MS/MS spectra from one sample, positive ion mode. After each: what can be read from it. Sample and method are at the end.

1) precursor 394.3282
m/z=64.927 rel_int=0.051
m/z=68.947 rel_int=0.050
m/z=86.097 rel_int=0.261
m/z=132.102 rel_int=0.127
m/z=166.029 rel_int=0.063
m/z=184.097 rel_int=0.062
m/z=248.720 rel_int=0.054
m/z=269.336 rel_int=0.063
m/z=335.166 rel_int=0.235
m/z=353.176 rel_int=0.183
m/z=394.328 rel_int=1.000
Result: Ion formula probably C22H45NNaO3+. Another ion of the same compound would help confirm this. RT = 6.6 min

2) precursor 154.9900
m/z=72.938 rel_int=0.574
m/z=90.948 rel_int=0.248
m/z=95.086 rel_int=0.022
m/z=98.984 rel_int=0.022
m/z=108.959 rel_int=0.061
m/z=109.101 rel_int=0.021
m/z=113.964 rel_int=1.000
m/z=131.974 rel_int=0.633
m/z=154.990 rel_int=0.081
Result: Reads as inorganic or metal-containing ion. RT = 6.6 min

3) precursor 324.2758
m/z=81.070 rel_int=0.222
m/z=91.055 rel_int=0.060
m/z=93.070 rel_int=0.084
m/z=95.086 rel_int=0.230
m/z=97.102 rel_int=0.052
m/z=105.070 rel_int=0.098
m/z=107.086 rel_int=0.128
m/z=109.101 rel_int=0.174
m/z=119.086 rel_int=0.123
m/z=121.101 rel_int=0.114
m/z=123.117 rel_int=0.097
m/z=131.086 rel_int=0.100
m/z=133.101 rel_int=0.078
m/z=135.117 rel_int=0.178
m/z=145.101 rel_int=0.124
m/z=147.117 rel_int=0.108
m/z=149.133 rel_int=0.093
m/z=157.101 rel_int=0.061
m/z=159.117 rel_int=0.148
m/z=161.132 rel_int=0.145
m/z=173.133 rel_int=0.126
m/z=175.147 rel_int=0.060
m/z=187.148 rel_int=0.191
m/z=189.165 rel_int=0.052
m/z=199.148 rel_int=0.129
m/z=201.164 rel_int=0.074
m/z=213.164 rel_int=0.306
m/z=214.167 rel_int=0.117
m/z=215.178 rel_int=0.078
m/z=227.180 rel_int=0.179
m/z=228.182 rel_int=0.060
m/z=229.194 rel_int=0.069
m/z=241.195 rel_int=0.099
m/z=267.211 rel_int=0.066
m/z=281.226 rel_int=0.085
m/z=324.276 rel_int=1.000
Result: Ion formula probably C24H35+. The selected precursor is its M+1 isotope peak. RT = 6.6 min

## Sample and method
Organism or sample type: Rattus norvegicus
Acquired on: Q Exactive
Preparation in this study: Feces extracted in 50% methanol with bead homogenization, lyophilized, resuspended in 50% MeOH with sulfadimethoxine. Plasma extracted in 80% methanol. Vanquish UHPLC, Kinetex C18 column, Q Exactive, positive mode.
Run details: method: C18 reverse phase, positive mode, Q Exactive; time: time point 1; treatment: prebiotic diet (GOS and polydextrose); material: feces; latitude and longitude as deposited: 42.06 N, 87.67 W; extract: methanol-water methanol-water (1:1); strain: Sprague Dawley
Project: ONR Primary - Stool and Plasma
Tags: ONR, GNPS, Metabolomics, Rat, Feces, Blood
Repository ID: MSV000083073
